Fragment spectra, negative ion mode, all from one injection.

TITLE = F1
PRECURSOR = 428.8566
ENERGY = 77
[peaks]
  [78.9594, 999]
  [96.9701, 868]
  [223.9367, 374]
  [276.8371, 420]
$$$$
Reads as inorganic or metal-containing ion. Estimated probability 0.65. RT 12.5 min.

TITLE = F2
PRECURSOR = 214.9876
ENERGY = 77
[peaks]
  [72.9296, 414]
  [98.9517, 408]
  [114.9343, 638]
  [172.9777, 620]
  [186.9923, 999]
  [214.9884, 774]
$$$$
Reads as inorganic or metal-containing ion. Estimated probability 0.65. RT 12.0 min.

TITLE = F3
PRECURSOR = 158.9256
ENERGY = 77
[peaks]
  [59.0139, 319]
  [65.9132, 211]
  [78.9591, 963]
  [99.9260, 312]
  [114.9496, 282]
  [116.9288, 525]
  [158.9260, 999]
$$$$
Reads as inorganic or metal-containing ion. Estimated probability 0.80. RT 12.5 min.

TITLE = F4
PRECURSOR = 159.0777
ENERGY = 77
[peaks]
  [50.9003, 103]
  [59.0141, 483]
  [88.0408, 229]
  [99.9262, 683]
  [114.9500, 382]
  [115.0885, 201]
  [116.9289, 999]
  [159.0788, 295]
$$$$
Fragments: 88.0408 C3H6NO2-, 59.0141 C2H3O2-. Ion formula C6H11N2O3-; adduct and structure open. Some main peaks are unassigned, so the spectrum may be mixed. The spectrum may be mixed. RT 8.8 min.

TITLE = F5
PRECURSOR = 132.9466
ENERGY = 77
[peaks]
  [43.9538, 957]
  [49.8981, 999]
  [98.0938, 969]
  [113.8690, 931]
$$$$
Reads as inorganic or metal-containing ion. Estimated probability 0.65. The spectrum may be mixed. RT 8.5 min.

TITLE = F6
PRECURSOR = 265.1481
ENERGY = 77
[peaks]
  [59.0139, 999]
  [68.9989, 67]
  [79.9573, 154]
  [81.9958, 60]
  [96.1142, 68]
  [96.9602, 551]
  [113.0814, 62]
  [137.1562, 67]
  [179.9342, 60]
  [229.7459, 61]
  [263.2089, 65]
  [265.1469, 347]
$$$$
Assigned ions: 96.9602 HO4S-, 59.0139 C2H3O2-. Ion C12H25O4S-, likely [M-H]- of C12H26O4S; structure open. Class: Organic sulfuric acids and derivatives. Estimated probability 0.90. The spectrum may be mixed. RT 19.3 min.
Ranked candidates for C12H26O4S [M-H]-: Dodecyl sulfate, CCCCCCCCCCCCOS(=O)(=O)O 0.25; something else 0.75

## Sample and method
Sample origin: Escherichia coli
Acquired on: Thermo Orbitrap Exploris 240
Dose: 4x MIC
Time: 0 h
Strain: clinical isolate
Material: bacterial cell pellet
Project: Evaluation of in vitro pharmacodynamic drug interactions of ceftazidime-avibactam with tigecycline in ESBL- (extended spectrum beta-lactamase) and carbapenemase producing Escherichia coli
